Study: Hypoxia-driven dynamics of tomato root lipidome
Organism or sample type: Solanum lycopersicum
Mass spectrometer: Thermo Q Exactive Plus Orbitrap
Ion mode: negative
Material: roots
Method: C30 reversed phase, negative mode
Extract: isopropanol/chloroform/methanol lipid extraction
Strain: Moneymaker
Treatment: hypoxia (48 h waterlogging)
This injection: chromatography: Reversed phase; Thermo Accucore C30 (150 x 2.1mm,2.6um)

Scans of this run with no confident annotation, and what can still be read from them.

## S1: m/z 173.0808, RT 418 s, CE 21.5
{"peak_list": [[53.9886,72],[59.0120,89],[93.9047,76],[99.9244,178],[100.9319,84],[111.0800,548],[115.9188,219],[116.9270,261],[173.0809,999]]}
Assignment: Reads as inorganic or metal-containing ion. This scan alone may not settle the call.

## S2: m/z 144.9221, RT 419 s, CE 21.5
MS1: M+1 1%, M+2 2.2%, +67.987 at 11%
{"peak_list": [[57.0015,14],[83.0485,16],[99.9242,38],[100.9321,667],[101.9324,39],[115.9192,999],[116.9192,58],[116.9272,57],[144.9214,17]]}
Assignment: Reads as inorganic or metal-containing ion.

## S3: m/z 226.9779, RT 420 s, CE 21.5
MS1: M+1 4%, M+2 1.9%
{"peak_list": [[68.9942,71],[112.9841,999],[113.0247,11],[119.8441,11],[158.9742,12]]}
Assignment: Reads as inorganic or metal-containing ion. This scan alone may not settle the call.

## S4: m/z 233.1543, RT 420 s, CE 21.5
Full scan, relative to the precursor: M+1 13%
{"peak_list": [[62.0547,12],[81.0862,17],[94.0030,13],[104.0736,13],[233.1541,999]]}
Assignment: Best ion formula, uncertain: C15H21O2-. This scan alone may not settle the call.

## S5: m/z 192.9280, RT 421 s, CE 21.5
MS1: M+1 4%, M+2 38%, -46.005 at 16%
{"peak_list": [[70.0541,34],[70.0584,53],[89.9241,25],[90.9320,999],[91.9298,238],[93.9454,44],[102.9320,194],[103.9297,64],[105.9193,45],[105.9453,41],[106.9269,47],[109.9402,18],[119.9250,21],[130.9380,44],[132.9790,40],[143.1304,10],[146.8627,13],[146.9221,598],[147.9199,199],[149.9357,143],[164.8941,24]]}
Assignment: Reads as inorganic or metal-containing ion.

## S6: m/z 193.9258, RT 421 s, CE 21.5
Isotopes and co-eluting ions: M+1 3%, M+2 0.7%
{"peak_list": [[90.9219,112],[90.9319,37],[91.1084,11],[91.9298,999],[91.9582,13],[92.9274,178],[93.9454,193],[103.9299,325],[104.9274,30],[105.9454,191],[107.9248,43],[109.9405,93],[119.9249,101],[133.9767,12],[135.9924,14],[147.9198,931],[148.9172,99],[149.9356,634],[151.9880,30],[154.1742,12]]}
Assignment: Reads as inorganic or metal-containing ion.

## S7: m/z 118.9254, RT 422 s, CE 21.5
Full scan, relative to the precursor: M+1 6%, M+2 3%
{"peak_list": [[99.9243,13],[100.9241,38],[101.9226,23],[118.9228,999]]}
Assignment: Reads as inorganic or metal-containing ion.

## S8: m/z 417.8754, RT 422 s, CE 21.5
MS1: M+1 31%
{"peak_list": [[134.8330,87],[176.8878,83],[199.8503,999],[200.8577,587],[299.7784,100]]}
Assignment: Reads as inorganic or metal-containing ion.

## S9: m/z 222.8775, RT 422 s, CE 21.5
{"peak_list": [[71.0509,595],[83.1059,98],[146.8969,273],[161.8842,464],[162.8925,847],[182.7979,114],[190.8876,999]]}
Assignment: Reads as inorganic or metal-containing ion.

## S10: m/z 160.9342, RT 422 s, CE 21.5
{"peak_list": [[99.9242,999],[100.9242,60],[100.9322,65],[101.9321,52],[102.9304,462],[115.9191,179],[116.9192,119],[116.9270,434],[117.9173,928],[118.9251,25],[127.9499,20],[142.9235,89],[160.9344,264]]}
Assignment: Reads as inorganic or metal-containing ion. The spectrum may be mixed.

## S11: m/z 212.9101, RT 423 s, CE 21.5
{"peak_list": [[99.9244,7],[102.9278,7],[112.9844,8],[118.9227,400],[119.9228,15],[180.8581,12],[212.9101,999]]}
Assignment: Reads as inorganic or metal-containing ion.

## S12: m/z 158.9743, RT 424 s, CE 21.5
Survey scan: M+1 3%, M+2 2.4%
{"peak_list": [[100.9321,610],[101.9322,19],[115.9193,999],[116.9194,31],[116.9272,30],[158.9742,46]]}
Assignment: Reads as inorganic or metal-containing ion.

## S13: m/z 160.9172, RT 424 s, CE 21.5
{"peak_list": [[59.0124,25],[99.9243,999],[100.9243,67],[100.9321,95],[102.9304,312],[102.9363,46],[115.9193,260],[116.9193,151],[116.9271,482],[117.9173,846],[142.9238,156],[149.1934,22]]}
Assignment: Reads as inorganic or metal-containing ion. The spectrum may be mixed.

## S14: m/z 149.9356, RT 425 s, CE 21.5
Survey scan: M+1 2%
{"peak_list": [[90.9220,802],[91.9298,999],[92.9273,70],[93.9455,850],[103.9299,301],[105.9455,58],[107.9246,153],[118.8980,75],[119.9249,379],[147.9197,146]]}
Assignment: Reads as inorganic or metal-containing ion.

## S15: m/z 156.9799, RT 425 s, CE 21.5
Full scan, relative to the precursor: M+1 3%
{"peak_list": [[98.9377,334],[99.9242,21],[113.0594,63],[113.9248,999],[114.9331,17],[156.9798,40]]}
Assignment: Reads as inorganic or metal-containing ion.

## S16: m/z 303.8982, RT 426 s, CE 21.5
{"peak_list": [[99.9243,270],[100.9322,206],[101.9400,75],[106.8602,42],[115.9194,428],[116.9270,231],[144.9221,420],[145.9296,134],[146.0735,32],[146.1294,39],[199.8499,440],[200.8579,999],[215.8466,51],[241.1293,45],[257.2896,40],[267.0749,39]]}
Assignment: Reads as inorganic or metal-containing ion.

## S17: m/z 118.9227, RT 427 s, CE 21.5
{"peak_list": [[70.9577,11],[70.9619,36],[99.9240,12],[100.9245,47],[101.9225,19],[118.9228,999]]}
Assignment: Reads as inorganic or metal-containing ion.

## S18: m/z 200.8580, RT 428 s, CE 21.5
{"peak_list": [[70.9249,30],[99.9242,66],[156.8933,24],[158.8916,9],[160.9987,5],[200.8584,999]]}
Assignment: Reads as inorganic or metal-containing ion.

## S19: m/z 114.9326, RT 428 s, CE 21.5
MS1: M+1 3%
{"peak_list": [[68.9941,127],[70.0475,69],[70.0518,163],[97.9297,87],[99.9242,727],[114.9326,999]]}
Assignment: Reads as inorganic or metal-containing ion. This scan alone may not settle the call.
